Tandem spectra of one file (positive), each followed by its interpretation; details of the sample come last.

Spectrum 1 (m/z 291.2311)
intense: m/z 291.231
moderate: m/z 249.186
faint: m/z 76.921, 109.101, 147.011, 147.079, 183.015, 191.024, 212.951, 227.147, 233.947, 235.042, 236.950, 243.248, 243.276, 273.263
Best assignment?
Composition C17H32NaO2+; not identified further. Another ion of the same compound would help confirm this. Retention 945 s.

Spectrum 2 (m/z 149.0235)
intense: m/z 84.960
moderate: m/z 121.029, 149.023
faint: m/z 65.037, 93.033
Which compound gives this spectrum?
Tentative composition C8H5O3+. May be an in-source fragment. Much of the strong signal is not assigned to this ion. Retention 940 s.

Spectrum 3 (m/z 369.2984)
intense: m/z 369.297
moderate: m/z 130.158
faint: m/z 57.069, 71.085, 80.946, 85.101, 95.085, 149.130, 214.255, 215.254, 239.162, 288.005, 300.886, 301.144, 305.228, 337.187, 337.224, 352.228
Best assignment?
Not annotated. Retention 950 s.

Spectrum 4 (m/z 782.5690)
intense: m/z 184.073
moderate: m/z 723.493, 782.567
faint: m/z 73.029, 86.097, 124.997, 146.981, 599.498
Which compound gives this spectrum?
Tentative composition C42H82NNaO8P+. Class: Glycerophospholipids. Retention 949 s.
Assigned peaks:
- m/z 73.029 C3H5O2+
- m/z 86.097 C5H12N+
- m/z 146.981 C2H5NaO4P+
- m/z 723.493 C39H73NaO8P+ (loss of C3H9N)
- m/z 782.567 precursor

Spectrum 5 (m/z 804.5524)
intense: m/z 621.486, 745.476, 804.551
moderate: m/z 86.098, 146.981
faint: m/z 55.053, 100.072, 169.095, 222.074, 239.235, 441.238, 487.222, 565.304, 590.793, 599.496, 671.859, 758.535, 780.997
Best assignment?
C44H80NNaO8P+; most likely C44H80NO8P as [M+Na]+. No structure assigned. Class: Glycerophospholipids. Retention 939 s.
Assigned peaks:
- m/z 146.981 C2H5NaO4P+
- m/z 222.074 C9H13NNaO4+
- m/z 745.476 C41H71NaO8P+ (loss of C3H9N)
- m/z 804.551 precursor

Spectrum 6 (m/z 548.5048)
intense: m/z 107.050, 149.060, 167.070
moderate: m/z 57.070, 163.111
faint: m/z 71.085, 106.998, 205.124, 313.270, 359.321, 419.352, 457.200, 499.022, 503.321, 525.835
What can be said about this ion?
Tentatively Irganox 1076, CCCCCCCCCCCCCCCCCCOC(=O)CCc1cc(C(C)(C)C)c(O)c(C(C)(C)C)c1 or a related isomer (C35H62O3, [M+NH4]+). Class: Fatty Acyls. Retention 957 s.
Structure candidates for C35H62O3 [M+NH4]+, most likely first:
- Irganox 1076, CCCCCCCCCCCCCCCCCCOC(=O)CCc1cc(C(C)(C)C)c(O)c(C(C)(C)C)c1, p=0.67
- something else, p=0.33
Assigned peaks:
- m/z 57.070 C4H9+
- m/z 71.085 C5H11+
- m/z 107.050 C7H7O+
- m/z 149.060 C9H9O2+
- m/z 163.111 C11H15O+
- m/z 167.070 C9H11O3+
- m/z 205.124 C13H17O2+
- m/z 419.352 C27H47O3+ (loss of C8H19N)

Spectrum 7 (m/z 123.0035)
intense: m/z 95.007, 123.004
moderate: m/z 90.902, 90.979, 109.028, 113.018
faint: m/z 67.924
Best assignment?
Reads as inorganic or metal-containing ion. Retention 935 s.

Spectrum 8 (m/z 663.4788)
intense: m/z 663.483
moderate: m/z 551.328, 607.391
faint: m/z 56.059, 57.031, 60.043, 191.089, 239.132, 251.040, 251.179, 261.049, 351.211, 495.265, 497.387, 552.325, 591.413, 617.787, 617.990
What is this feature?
No annotation. Retention 934 s.

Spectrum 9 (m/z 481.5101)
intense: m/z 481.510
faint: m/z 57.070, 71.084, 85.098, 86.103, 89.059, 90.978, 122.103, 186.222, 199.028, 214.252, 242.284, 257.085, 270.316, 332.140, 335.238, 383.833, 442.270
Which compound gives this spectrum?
Candidate ion formulas, none certain: C31H65N2O+, score 0.09. Retention 952 s.

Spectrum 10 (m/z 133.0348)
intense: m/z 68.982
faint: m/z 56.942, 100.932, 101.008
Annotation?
Probably not a sample metabolite as such: magnesium adduct ion, MgC3H9O4+. Retention 945 s.

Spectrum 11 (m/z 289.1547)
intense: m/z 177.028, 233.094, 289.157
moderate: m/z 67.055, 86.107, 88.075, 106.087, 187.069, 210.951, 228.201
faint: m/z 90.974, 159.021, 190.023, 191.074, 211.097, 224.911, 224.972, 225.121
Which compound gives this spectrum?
No confident match or formula. Retention 938 s.

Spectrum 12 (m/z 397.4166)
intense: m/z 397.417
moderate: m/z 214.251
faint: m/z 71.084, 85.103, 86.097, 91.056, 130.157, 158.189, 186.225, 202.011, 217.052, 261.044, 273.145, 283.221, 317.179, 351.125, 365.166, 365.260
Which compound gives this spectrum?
Tentative composition C25H53N2O+. A better scan would help confirm this. Retention 947 s.

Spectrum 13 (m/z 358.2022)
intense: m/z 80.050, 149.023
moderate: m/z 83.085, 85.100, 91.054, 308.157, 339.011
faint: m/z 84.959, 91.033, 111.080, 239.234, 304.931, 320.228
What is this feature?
Tentative composition C21H28NO4+. Retention 941 s.
Assigned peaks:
- m/z 80.050 C5H6N+
- m/z 83.085 C6H11+
- m/z 85.100 C6H13+
- m/z 91.054 C7H7+
- m/z 111.080 C7H11O+
- m/z 149.023 C8H5O3+

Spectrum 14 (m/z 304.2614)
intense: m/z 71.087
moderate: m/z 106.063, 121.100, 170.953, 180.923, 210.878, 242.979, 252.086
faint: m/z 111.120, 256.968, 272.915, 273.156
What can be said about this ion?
Composition C18H35NNaO+; not identified further. Another ion of the same compound would help confirm this. Retention 933 s.

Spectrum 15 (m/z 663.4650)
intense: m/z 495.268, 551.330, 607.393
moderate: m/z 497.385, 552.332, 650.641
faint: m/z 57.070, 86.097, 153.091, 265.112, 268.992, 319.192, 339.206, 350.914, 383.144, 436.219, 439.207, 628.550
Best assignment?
No annotation. Retention 965 s.

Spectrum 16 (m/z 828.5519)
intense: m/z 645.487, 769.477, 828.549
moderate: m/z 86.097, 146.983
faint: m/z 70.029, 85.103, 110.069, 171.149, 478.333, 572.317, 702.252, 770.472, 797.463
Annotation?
C46H80NNaO8P+; most likely C46H80NO8P as [M+Na]+. No structure assigned. Class: Glycerophospholipids. Retention 956 s.
Assigned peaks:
- m/z 70.029 C3H4NO+
- m/z 86.097 C5H12N+
- m/z 146.983 C2H5NaO4P+
- m/z 769.477 C43H71NaO8P+ (loss of C3H9N)
- m/z 770.472 C42H70NNaO8P+ (loss of C4H10)
- m/z 828.549 precursor

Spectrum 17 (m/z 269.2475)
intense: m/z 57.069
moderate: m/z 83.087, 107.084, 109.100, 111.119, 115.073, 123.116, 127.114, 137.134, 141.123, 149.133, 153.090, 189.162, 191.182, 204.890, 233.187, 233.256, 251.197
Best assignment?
Composition C17H33O2+; not identified further. Much of the strong signal is not assigned to this ion. Retention 949 s.

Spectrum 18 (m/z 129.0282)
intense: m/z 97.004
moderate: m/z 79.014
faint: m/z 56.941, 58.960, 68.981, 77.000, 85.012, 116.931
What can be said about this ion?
Reads as inorganic or metal-containing ion. A better scan would help confirm this. Retention 945 s.

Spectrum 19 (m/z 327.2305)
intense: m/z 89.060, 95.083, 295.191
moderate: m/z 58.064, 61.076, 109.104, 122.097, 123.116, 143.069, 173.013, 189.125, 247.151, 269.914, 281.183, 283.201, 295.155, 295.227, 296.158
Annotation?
Composition C20H32NaO2+; not identified further. Another ion of the same compound would help confirm this. Retention 952 s.

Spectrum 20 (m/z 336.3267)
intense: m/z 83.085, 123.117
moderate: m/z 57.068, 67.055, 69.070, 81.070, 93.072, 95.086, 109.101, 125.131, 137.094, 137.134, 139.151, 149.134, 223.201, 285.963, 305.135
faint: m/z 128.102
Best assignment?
Tentative composition C22H42NO+. Retention 965 s.
Assigned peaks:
- m/z 67.055 C5H7+
- m/z 69.070 C5H9+
- m/z 81.070 C6H9+
- m/z 83.085 C6H11+
- m/z 95.086 C7H11+
- m/z 109.101 C8H13+
- m/z 123.117 C9H15+

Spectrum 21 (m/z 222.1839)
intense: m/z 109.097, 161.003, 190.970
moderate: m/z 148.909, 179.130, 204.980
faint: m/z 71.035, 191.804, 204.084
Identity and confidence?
Composition C12H25NNaO+; not identified further. Another ion of the same compound would help confirm this. Much of the strong signal is not assigned to this ion. Retention 954 s.

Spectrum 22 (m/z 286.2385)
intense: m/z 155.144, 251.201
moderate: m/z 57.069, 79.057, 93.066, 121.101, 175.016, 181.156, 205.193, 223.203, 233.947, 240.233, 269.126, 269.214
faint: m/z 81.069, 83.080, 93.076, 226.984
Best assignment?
C16H32NO3+; most likely C16H31NO3 as [M+H]+. No structure assigned. Retention 942 s.

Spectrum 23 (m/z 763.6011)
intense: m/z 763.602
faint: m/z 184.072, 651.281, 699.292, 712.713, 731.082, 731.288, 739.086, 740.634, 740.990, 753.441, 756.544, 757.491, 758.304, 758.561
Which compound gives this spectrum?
Tentatively the lipid PC 33:1 (C41H80NO8P, [M+NH4]+). Retention 948 s.

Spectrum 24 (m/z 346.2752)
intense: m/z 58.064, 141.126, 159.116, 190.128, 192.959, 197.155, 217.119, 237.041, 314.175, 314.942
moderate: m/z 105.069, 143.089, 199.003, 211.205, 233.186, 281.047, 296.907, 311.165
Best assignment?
Tentative composition C22H36NO2+. Much of the strong signal is not assigned to this ion. Retention 936 s.

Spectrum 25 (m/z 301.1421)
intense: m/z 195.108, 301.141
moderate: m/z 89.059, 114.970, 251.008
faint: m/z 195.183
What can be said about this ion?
Tentative composition C16H22NaO4+. A better scan would help confirm this. Retention 958 s.

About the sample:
Instrument: 6545 Q-TOF LC/MS
Sample metadata: run type: blank
Title: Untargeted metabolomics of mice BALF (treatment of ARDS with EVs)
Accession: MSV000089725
